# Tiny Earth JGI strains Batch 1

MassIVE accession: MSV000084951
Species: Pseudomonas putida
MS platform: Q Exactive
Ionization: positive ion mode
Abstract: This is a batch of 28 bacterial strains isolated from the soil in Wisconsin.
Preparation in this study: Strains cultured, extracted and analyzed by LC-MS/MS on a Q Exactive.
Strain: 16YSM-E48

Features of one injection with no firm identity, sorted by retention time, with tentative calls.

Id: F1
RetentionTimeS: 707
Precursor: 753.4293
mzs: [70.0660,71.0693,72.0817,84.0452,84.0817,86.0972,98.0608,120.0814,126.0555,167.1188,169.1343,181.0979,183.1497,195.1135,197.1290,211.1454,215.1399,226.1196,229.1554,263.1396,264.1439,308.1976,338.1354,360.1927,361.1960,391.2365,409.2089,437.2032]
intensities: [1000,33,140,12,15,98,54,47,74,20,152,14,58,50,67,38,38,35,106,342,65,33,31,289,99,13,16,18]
Small ions: 169.1343 C9H17N2O+, 126.0555 C6H8NO2+, 98.0608 C5H8NO+, 86.0972 C5H12N+. Formula: undetermined. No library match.

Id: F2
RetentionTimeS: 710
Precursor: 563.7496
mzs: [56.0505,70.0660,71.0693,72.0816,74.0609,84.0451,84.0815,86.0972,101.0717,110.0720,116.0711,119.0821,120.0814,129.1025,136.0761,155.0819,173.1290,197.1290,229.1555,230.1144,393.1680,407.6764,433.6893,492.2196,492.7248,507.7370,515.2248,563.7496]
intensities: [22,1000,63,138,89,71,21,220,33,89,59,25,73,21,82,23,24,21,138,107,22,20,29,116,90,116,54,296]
Small ions: 136.0761 C8H10NO+, 120.0814 C8H10N+, 116.0711 C5H10NO2+, 110.0720 C5H8N3+, 86.0972 C5H12N+, 84.0451 C4H6NO+. Commonly read as 86.0972 (leucine or isoleucine immonium), though other structures fit. Formula: undetermined. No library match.

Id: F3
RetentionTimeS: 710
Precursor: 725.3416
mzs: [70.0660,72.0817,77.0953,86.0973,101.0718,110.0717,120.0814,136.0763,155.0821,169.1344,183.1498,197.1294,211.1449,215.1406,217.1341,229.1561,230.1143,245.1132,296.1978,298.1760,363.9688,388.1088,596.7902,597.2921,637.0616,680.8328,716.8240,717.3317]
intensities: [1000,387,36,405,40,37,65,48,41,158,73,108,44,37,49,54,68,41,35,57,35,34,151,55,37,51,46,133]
Small ions: 169.1344 C9H17N2O+, 120.0814 C8H10N+. Formula: undetermined. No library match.

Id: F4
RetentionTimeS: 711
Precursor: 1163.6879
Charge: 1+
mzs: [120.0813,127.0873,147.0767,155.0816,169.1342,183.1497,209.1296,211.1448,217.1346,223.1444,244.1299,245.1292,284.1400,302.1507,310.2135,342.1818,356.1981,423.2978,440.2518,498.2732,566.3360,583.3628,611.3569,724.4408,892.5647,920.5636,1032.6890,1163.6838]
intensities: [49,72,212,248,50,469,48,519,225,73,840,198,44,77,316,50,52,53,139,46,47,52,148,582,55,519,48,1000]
Small ions: 169.1342 C9H17N2O+, 155.0816 C7H11N2O2+, 147.0767 C5H11N2O3+, 127.0873 C6H11N2O+, 120.0813 C8H10N+. Formula: undetermined. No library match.

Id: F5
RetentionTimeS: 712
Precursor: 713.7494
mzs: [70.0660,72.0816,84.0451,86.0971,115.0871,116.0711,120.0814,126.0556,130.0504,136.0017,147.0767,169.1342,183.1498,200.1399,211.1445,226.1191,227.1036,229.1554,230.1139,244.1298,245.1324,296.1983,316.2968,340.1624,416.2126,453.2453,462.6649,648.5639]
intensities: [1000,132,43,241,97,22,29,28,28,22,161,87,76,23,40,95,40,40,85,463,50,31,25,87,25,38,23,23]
Small ions: 169.1342 C9H17N2O+, 147.0767 C5H11N2O3+, 115.0871 C5H11N2O+, 86.0971 C5H12N+. Commonly read as 86.0971 (leucine or isoleucine immonium), though other structures fit. Formula: undetermined. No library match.

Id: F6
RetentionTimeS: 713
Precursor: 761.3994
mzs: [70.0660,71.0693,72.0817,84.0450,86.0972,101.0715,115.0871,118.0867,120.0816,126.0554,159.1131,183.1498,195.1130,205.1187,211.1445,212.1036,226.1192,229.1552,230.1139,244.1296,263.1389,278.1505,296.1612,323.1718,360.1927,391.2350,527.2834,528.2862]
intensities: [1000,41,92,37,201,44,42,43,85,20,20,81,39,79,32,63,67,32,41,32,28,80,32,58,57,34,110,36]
Small ions: 120.0816 C8H10N+, 86.0972 C5H12N+. Commonly read as 86.0972 (leucine or isoleucine immonium), though other structures fit. Formula: undetermined. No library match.

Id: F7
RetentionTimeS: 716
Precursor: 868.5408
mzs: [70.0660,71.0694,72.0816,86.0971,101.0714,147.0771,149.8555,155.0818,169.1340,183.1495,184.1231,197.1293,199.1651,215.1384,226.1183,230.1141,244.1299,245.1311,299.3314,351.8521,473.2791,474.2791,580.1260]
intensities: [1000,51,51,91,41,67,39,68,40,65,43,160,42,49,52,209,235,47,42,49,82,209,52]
Ion C45H71N8O9+, likely [M+H]+ of C45H70N8O9; structure open. The selected precursor is its M+1 isotope peak.

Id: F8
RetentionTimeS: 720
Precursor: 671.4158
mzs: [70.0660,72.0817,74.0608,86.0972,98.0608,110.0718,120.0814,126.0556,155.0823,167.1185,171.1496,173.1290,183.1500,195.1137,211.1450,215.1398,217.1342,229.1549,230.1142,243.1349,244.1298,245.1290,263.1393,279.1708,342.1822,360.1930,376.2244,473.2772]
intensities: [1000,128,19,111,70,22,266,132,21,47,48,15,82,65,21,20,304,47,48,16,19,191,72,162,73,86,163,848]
Tentatively CC(C)CC(NC(=O)C(Cc1ccccc1)NC(=O)C1CCCN1C(=O)C1CCCN1C(=O)C(NC(=O)C(N)C(C)C)C(C)C)C(=O)O or a related isomer (C35H54N6O7, [M+H]+). Likely class: Polypeptides.
Peaks:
  473.2772: C25H37N4O5+ (C10H18N2O2 lost)
  376.2244: C20H30N3O4+
  360.1930: C19H26N3O4+
  342.1822: C19H24N3O3+
  279.1708: C15H23N2O3+
  263.1393: C14H19N2O3+
  245.1290: C14H17N2O2+
  230.1142: C9H16N3O4+
  229.1549: C11H21N2O3+
  217.1342: C13H17N2O+
  195.1137: C10H15N2O2+
  183.1500: C10H19N2O+
  171.1496: C9H19N2O+
  167.1185: C9H15N2O+
  126.0556: C6H8NO2+
  120.0814: C8H10N+
  98.0608: C5H8NO+
  86.0972: C5H12N+
  72.0817: C4H10N+
  70.0660: C4H8N+
Chance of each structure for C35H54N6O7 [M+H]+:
  CC(C)CC(NC(=O)C(Cc1ccccc1)NC(=O)C1CCCN1C(=O)C1CCCN1C(=O)C(NC(=O)C(N)C(C)C)C(C)C)C(=O)O, p=0.60
  CCC(C)C(NC(=O)C(Cc1ccccc1)NC(=O)C1CCCN1C(=O)C1CCCN1C(=O)C(NC(=O)C(N)C(C)C)C(C)C)C(=O)O (in silico), p=0.04
  none of these, p=0.36

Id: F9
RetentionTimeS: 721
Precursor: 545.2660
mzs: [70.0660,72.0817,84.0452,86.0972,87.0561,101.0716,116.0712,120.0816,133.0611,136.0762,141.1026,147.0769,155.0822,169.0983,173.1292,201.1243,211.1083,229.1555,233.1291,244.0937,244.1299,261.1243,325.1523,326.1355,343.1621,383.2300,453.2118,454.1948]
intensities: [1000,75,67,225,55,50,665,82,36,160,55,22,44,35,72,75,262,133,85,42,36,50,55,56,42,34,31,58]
Small ions: 173.1292 C8H17N2O2+, 141.1026 C7H13N2O+, 136.0762 C8H10NO+, 120.0816 C8H10N+, 116.0712 C5H10NO2+, 101.0716 C4H9N2O+, 87.0561 C3H7N2O+, 86.0972 C5H12N+. Commonly read as 136.0762 (tyrosine immonium), 86.0972 (leucine or isoleucine immonium), though other structures fit. Formula: undetermined. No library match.

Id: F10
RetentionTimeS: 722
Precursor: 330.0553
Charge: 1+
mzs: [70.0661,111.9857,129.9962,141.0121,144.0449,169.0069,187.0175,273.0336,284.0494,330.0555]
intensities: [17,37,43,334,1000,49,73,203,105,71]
[M+H]+ of C15H11N3O4S, probably Indolokine A3, O=C(O)CNC(=O)c1csc(C(=O)c2c[nH]c3ccccc23)n1. Likely class: Carboxylic acids and derivatives.
Peaks:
  330.0555: C15H12N3O4S+ (precursor)
  284.0494: C14H10N3O2S+ (CH2O2 lost)
  273.0336: C13H9N2O3S+ (C2H3NO lost)
  187.0175: C6H7N2O3S+ (piece *c1nc(C(=O)NCC(=O)O)cs1)
  169.0069: C6H5N2O2S+ (C9H7NO2 lost)
  144.0449: C9H6NO+ (piece *C(=O)c1c[nH]c2ccccc12)
  141.0121: C5H5N2OS+ (C10H7NO3 lost)
  129.9962: C4H4NO2S+
Chance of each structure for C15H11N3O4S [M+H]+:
  Indolokine A3, O=C(O)CNC(=O)c1csc(C(=O)c2c[nH]c3ccccc23)n1, p=0.79
  none of these, p=0.21

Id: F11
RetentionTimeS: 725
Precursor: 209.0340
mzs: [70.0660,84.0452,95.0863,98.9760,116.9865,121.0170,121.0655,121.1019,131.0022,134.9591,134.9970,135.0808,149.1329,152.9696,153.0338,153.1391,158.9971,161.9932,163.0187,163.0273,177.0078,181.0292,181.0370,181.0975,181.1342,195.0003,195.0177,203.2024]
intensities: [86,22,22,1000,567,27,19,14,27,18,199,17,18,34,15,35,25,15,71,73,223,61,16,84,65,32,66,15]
Probably not a sample metabolite as such: calcium adduct ion, CaC5H13O6+.

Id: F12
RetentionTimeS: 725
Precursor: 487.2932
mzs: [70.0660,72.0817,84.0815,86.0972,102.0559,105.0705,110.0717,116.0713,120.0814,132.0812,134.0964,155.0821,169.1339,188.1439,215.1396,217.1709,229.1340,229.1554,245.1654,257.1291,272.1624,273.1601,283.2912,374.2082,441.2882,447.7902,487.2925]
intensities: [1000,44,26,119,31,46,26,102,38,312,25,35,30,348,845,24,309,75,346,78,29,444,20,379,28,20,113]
Ion C26H39N4O5+, likely [M+H]+ of C26H38N4O5; structure open. This scan alone may not settle the call.
Peaks:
  487.2925: C26H39N4O5+ (precursor)
  374.2082: C20H28N3O4+ (C6H11NO lost)
  273.1601: C16H21N2O2+
  257.1291: C15H17N2O2+
  245.1654: C15H21N2O+
  229.1554: C11H21N2O3+
  229.1340: C14H17N2O+
  215.1396: C10H19N2O3+
  188.1439: C13H18N+
  132.0812: C9H10N+
  116.0713: C5H10NO2+
  105.0705: C8H9+
  86.0972: C5H12N+
  72.0817: C4H10N+
  70.0660: C4H8N+

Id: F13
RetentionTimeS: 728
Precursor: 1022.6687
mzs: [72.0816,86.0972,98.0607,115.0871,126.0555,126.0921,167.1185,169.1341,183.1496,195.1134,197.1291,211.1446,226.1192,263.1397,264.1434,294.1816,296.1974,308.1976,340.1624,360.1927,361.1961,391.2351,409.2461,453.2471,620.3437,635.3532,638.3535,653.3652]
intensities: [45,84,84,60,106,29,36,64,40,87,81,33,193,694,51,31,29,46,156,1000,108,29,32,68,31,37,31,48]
Small ions: 169.1341 C9H17N2O+, 126.0555 C6H8NO2+, 115.0871 C5H11N2O+, 98.0607 C5H8NO+, 86.0972 C5H12N+. Formula: undetermined. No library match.

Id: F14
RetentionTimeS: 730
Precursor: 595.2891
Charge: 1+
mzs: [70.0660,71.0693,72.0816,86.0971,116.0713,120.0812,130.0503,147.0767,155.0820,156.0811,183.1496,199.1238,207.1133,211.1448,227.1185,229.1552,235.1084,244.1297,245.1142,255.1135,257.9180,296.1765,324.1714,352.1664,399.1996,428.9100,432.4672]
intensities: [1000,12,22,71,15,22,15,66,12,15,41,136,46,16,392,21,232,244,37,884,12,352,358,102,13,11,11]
Small ions: 147.0767 C5H11N2O3+, 86.0971 C5H12N+. Formula: undetermined. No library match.

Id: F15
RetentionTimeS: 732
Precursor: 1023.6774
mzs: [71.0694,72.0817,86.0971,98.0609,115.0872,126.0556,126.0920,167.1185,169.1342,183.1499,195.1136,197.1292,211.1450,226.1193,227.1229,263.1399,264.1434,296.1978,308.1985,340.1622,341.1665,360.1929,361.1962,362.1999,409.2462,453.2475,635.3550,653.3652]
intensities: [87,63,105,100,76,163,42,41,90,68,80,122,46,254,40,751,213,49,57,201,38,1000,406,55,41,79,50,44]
Small ions: 169.1342 C9H17N2O+, 126.0556 C6H8NO2+, 115.0872 C5H11N2O+, 98.0609 C5H8NO+, 86.0971 C5H12N+. Formula: undetermined. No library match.

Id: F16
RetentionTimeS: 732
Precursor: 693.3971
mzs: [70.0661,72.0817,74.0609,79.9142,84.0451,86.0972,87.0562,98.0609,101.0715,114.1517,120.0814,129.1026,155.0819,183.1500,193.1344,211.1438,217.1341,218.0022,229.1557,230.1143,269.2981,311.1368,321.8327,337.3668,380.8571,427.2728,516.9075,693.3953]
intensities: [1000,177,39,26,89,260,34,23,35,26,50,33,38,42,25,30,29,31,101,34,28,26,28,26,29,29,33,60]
Ion C35H54N6NaO7+, likely [M+Na]+ of C35H54N6O7; structure open. Likely class: Polypeptides. Another ion of the same compound would help confirm this.
Peaks:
  693.3953: C35H54N6NaO7+ (precursor)
  229.1557: C11H21N2O3+
  183.1500: C10H19N2O+
  120.0814: C8H10N+
  86.0972: C5H12N+
  84.0451: C4H6NO+
  72.0817: C4H10N+
  70.0661: C4H8N+

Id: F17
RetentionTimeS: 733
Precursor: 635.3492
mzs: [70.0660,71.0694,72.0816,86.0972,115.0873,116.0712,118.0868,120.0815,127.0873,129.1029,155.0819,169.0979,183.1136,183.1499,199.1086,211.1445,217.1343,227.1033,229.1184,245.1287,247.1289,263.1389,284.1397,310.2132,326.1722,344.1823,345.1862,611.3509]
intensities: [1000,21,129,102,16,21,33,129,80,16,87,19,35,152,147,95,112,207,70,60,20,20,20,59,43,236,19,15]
Small ions: 155.0819 C7H11N2O2+, 127.0873 C6H11N2O+, 120.0815 C8H10N+, 86.0972 C5H12N+. Formula: undetermined. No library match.

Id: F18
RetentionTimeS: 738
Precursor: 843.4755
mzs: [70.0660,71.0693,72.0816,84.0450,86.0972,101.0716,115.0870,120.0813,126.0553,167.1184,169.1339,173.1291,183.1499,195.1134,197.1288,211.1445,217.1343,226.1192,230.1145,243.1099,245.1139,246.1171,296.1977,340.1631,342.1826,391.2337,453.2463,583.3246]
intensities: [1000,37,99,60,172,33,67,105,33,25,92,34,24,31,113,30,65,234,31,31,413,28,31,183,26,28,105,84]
Small ions: 169.1339 C9H17N2O+, 120.0813 C8H10N+, 115.0870 C5H11N2O+, 86.0972 C5H12N+, 84.0450 C4H6NO+. Commonly read as 86.0972 (leucine or isoleucine immonium), though other structures fit. Formula: undetermined. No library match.

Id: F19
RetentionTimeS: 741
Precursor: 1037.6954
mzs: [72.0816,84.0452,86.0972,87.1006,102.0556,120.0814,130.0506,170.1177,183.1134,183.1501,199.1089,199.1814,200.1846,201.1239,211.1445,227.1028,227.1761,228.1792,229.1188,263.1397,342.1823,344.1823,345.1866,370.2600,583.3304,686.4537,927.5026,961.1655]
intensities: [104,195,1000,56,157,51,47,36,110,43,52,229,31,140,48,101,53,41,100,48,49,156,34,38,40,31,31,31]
Tentatively CCCCCCCCCCCCCC1CC(=O)NC(CCC(=O)O)C(=O)NC(C(C)C)C(=O)NC(CC(C)C)C(=O)NC(C(C)C)C(=O)NC(CC(=O)O)C(=O)NC(CC(C)C)C(=O)NC(CC(C)C)C(=O)O1 or a related isomer (C53H93N7O13, [M+H]+). Likely class: Peptidomimetics. The selected precursor is its M+1 isotope peak.
